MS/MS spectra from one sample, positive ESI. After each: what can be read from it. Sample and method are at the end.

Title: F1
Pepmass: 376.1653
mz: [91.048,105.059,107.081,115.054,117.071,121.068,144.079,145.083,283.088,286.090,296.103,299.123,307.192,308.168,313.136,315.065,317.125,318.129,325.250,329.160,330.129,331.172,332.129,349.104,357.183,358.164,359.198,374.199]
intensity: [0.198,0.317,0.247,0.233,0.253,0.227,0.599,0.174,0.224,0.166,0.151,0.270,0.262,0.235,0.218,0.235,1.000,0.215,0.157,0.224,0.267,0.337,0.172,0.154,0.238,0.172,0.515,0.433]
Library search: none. No formula scored well. Low-mass fragments fit 107.081 C3H11N2O2+. Eluted at 12.8 min.

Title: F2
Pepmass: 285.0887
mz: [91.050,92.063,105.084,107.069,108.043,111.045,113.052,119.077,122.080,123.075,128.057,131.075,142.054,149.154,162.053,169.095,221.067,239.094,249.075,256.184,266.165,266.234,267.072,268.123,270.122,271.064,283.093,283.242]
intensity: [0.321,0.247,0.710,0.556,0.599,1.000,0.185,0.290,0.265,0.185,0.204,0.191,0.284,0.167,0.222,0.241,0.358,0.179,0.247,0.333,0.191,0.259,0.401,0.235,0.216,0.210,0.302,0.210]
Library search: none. Candidate ion formulas, none certain: C13H18O5P+ 0.11. Low-mass fragments fit 111.045 C6H7O2+. Eluted at 12.9 min.

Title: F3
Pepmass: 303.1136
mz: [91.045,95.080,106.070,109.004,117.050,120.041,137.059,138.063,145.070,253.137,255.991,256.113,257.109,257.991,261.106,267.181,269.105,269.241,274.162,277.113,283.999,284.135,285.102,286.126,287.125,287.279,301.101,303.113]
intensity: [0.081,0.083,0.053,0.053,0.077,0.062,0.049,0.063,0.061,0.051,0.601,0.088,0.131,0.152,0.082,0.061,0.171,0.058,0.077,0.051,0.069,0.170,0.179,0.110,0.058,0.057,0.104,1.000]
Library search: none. No formula scored well. Mass differences fit H2O to 285.102, CH2O2 to 257.109. Eluted at 13.0 min.

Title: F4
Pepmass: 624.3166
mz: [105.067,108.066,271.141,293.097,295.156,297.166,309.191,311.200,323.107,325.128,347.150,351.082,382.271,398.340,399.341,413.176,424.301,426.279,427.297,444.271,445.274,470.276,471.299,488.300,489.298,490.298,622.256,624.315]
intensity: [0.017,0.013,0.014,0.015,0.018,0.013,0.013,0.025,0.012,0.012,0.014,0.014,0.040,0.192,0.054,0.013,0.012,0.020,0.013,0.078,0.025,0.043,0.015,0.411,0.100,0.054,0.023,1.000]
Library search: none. Candidate ion formulas, none certain: C28H51NO12P+ 0.13. Eluted at 13.1 min.

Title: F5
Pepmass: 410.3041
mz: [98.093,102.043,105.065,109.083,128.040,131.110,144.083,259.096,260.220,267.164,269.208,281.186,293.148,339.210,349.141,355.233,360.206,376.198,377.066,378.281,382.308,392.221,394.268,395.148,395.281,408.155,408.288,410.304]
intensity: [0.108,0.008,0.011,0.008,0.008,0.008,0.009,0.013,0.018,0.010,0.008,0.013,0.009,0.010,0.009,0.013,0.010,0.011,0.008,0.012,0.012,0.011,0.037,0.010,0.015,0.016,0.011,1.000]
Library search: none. No formula scored well. Mass differences fit CO to 382.308. Low-mass fragments fit 105.065 C3H9N2O2+. Eluted at 13.1 min.

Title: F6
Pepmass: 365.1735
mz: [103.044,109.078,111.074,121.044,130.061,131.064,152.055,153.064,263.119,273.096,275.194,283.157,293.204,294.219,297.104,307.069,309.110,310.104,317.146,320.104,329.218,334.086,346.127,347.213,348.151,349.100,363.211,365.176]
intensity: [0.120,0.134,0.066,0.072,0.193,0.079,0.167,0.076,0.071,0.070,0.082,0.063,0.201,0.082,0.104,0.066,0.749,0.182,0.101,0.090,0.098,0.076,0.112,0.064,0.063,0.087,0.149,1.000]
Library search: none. No formula scored well. Mass differences fit C4H8 to 309.110. Eluted at 13.1 min.

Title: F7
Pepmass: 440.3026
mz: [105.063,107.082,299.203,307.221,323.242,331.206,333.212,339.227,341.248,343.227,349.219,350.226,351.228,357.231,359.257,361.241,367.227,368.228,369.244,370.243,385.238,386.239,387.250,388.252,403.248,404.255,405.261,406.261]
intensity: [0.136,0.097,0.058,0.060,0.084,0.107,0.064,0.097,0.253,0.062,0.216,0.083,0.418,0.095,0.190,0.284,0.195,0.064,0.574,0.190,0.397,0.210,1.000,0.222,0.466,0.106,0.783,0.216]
Tentative composition C24H42NO6+. This spectrum alone may not be enough to confirm it. Eluted at 13.2 min.

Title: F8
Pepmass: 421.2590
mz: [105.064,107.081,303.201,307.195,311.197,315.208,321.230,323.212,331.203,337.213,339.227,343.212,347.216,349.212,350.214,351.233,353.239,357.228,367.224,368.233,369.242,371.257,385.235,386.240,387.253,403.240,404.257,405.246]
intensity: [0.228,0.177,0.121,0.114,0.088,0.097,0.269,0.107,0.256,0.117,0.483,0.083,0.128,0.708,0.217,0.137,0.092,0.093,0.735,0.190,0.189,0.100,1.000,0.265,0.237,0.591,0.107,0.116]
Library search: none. No formula scored well. Low-mass fragments fit 107.081 C3H11N2O2+. Eluted at 13.2 min.

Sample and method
Organisms in the study include: Salinispora, Pseudomonas stutzeri, Pseudomonas plecoglossicida, Bacillus velezensis
Acquired on: micrOTOF-Q II
Preparation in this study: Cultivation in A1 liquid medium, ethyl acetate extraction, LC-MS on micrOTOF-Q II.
Medium: A1 liquid medium
Material: culture extract
Extract: ethyl acetate
Dataset: Dataset Creation from GNPS Molcular Networking - LOTE03
Tags: Marine, Bacteria
